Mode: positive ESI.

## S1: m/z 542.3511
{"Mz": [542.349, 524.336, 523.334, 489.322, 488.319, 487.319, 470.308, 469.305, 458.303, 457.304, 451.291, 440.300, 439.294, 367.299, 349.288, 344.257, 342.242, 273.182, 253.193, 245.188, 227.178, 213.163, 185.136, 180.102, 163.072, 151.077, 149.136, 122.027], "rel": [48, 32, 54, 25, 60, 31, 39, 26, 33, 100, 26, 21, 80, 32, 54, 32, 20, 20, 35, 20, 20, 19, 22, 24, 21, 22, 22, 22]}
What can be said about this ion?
Ion formula probably C28H49N2O8+. The selected precursor is its M+1 isotope peak. tR 376 s.

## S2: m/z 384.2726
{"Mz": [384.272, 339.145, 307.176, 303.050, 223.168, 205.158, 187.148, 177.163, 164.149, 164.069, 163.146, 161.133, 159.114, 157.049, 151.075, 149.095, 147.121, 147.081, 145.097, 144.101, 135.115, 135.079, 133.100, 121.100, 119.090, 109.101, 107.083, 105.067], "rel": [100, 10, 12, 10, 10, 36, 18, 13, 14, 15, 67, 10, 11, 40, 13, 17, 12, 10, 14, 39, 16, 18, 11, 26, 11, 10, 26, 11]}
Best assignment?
Ion formula probably C21H38NO5+. tR 376 s.
Peak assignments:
109.101 = C8H13+
121.100 = C9H13+
133.100 = C10H13+
135.079 = C9H11O+
144.101 = C7H14NO2+
149.095 = C10H13O+
151.075 = C9H11O2+
157.049 = C7H9O4+
161.133 = C12H17+
163.146 = C12H19+
164.069 = C9H10NO2+
177.163 = C13H21+
187.148 = C14H19+
205.158 = C14H21O+
223.168 = C14H23O2+
384.272 = C21H38NO5+ (precursor)

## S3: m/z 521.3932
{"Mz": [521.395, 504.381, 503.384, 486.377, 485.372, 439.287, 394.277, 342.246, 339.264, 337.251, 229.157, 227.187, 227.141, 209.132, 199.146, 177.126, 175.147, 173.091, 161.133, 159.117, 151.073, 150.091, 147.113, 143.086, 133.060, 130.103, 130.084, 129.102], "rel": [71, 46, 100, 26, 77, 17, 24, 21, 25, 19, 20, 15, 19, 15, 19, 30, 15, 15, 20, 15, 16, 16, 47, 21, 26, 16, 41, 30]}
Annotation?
Likely Lys-CDCA, CC(CCC(=O)NC(CCCCN)C(=O)O)C1CCC2C3C(O)CC4CC(O)CCC4(C)C3CCC12C or a close isomer (C30H52N2O5, [M+H]+). Likely class: Steroids and steroid derivatives. tR 377 s.
Structure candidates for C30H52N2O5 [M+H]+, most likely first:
Lys-CDCA, CC(CCC(=O)NC(CCCCN)C(=O)O)C1CCC2C3C(O)CC4CC(O)CCC4(C)C3CCC12C, p=0.25
Lys-HDCA, CC(CCC(=O)NC(CCCCN)C(=O)O)C1CCC2C3CC(O)C4CC(O)CCC4(C)C3CCC12C (in silico), p=0.03
something else, p=0.72
Peak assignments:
129.102 = C6H13N2O+
133.060 = C4H9N2O3+
147.113 = C6H15N2O2+
150.091 = C9H12NO+
159.117 = C12H15+
173.091 = C7H13N2O3+
175.147 = C13H19+
177.126 = C12H17O+
199.146 = C15H19+
209.132 = C16H17+
227.141 = C16H19O+
229.157 = C16H21O+
339.264 = C19H35N2O3+
485.372 = C30H49N2O3+
503.384 = C30H51N2O4+
521.395 = C30H53N2O5+ (precursor)

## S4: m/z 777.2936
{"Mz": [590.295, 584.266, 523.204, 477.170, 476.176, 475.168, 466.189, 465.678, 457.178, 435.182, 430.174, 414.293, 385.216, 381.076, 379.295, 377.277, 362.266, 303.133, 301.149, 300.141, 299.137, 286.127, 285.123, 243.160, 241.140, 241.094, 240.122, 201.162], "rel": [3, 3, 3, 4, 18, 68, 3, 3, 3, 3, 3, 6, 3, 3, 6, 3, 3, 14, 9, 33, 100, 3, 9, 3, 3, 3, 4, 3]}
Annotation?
Ion C39H45N4O13+, likely [M+H]+ of C39H44N4O13; structure open. tR 378 s.
Peak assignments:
285.123 = C16H17N2O3+
299.137 = C17H19N2O3+
303.133 = C16H19N2O4+
475.168 = C23H27N2O9+
476.176 = C20H30NO12+

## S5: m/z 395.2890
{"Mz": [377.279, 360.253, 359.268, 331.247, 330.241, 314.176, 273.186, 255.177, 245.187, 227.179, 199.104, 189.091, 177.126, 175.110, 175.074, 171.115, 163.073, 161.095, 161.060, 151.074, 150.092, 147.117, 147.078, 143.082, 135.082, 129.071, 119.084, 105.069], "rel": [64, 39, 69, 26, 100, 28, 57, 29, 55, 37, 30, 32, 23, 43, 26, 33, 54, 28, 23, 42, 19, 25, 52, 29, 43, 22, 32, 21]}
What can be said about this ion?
Ion formula probably C22H39N2O4+. The call may need more than this one scan. tR 378 s.

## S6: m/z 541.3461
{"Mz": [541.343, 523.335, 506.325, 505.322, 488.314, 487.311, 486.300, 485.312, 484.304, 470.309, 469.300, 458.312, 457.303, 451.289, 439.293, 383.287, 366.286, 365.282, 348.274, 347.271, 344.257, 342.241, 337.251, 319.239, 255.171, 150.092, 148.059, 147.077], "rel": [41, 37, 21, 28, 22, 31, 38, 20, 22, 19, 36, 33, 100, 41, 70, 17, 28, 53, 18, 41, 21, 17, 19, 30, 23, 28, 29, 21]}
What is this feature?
Ion formula probably C28H49N2O8+. This scan alone may not settle the call. tR 379 s.
Peak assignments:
148.059 = C5H10NO4+
255.171 = C13H23N2O3+
344.257 = C22H34NO2+
347.271 = C26H35+
365.282 = C26H37O+
383.287 = C21H39N2O4+
439.293 = C27H39N2O3+
451.289 = C25H41NO6+•
457.303 = C27H41N2O4+
469.300 = C25H43NO7+•
470.309 = C25H44NO7+
484.304 = C26H44O8+•
487.311 = C25H45NO8+•
505.322 = C28H45N2O6+
523.335 = C28H47N2O7+
541.343 = C28H49N2O8+ (precursor)

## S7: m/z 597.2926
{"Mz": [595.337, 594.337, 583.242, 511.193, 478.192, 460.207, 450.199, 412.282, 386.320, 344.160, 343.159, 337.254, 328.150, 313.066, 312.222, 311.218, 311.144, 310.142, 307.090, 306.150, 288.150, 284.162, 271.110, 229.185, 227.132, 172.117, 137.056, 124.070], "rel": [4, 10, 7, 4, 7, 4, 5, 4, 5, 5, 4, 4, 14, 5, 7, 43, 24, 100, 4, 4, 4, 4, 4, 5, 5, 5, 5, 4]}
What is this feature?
Tentatively Feruperin, COc1cc(C=CC=CC(=O)N2CCCCC2)ccc1O (C17H21NO3, [2M+Na]+). Likely class: Phenols. This ion alone may not settle the call. tR 384 s.
Peak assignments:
313.066 = C15H14NaO6+
328.150 = C17H23NNaO4+
344.160 = C21H23NNaO2+

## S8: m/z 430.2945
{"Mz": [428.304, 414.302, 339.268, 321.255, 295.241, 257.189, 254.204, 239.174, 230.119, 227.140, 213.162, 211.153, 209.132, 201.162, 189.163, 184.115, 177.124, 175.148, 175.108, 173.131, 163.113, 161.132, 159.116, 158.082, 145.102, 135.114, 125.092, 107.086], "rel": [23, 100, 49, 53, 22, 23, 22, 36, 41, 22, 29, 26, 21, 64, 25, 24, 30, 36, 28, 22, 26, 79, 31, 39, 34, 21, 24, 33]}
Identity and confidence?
The ion is C26H40NO4+. This scan alone may not settle the call. tR 386 s.

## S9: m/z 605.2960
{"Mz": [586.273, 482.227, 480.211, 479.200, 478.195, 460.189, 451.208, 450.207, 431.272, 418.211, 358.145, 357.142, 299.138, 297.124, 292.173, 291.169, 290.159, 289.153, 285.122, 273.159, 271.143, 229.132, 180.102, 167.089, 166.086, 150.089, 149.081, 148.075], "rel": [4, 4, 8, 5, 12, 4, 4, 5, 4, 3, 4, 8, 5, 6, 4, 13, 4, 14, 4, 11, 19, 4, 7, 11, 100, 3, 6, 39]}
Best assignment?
Ion C33H41N4O7+, likely [M+H]+ of C33H40N4O7; structure open. Likely class: Tetrapyrroles and derivatives. tR 388 s.
Peak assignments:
148.075 = C9H10NO+
166.086 = C9H12NO2+
180.102 = C10H14NO2+
229.132 = C14H17N2O+
271.143 = C16H19N2O2+
273.159 = C16H21N2O2+
285.122 = C16H17N2O3+
289.153 = C16H21N2O3+
291.169 = C16H23N2O3+
299.138 = C17H19N2O3+
357.142 = C19H21N2O5+
478.195 = C26H28N3O6+
480.211 = C26H30N3O6+

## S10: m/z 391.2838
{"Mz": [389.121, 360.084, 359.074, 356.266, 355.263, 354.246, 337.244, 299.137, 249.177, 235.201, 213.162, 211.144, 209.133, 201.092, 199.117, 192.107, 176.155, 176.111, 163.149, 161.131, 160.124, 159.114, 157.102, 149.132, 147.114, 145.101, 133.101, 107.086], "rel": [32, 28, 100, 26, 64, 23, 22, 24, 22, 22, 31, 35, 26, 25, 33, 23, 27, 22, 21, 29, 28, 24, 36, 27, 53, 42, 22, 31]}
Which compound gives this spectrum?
The ion is C24H39O4+. Some main peaks are unassigned, so the spectrum may be mixed. tR 389 s.

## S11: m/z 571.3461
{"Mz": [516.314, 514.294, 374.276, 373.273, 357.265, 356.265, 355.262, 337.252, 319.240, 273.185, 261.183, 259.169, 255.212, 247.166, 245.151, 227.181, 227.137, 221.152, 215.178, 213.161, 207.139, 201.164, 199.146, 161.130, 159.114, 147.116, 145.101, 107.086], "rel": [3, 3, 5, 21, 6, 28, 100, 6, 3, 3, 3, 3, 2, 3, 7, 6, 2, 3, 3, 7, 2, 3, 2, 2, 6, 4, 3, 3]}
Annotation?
The ion is C30H51O10+. Some main peaks are unassigned, so the spectrum may be mixed. tR 390 s.

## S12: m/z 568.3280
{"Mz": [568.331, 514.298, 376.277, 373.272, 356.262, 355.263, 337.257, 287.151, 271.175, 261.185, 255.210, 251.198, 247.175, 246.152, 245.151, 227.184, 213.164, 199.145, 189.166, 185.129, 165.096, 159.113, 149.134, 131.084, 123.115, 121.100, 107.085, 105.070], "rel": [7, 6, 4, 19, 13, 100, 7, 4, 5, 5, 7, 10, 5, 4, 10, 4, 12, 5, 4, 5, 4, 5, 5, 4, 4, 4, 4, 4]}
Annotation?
Ion formula probably C30H50NO7S+. This scan alone may not settle the call. tR 393 s.
Peak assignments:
121.100 = C9H13+
213.164 = C16H21+
255.210 = C19H27+
261.185 = C17H25O2+
337.257 = C17H37O6+
356.262 = C20H38NO2S+
373.272 = C24H37O3+
514.298 = C30H44NO4S+
568.331 = C30H50NO7S+ (precursor)

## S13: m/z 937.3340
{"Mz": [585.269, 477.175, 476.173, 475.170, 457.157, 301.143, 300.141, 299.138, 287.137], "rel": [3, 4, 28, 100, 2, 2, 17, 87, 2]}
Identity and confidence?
[M+H]+ of C45H52N4O18; a weak lead is Bilirubin diglucuronide, C=CC1=C(C)C(=Cc2[nH]c(Cc3[nH]c(C=C4NC(=O)C(C)=C4C=C)c(C)c3CCC(=O)OC3OC(C(=O)O)C(O)C(O)C3O)c(CCC(=O)OC3OC(C(=O)O)C(O)C(O)C3O)c2C)NC1=O or something close to it. Likely class: Tetrapyrroles and derivatives. tR 394 s.
Structure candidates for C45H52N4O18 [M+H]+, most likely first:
Bilirubin diglucuronide, C=CC1=C(C)C(=Cc2[nH]c(Cc3[nH]c(C=C4NC(=O)C(C)=C4C=C)c(C)c3CCC(=O)OC3OC(C(=O)O)C(O)C(O)C3O)c(CCC(=O)OC3OC(C(=O)O)C(O)C(O)C3O)c2C)NC1=O, p=0.30
C=CC1=C(C)C(OC(=O)C2OC(O)C(O)C(O)C2O)=NC1=Cc1[nH]c(Cc2[nH]c(C=C3N=C(OC(=O)C4OC(O)C(O)C(O)C4O)C(C=C)=C3C)c(C)c2CCC(=O)O)c(CCC(=O)O)c1C, p=0.04
something else, p=0.66
Peak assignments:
299.138 = C17H19N2O3+

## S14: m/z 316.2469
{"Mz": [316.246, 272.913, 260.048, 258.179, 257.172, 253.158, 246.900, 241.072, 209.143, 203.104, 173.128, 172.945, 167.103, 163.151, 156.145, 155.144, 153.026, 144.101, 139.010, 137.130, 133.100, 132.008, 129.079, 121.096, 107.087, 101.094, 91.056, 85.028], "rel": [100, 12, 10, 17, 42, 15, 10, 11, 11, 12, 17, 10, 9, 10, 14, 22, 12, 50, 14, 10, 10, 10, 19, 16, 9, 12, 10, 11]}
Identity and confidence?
Ion formula probably C17H34NO4+. tR 396 s.

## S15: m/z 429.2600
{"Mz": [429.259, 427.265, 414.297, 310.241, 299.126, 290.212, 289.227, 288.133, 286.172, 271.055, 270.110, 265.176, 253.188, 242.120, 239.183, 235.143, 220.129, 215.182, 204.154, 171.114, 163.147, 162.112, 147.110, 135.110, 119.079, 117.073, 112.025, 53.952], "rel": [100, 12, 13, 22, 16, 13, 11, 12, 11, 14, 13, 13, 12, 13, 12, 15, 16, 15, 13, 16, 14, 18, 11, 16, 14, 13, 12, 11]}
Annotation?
Ion formula probably C24H38NaO5+. This scan alone may not settle the call. Some main peaks are unassigned, so the spectrum may be mixed. tR 397 s.

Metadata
Listed for the study as a whole: Homo sapiens, Rattus norvegicus
Acquired on: maXis
Preparation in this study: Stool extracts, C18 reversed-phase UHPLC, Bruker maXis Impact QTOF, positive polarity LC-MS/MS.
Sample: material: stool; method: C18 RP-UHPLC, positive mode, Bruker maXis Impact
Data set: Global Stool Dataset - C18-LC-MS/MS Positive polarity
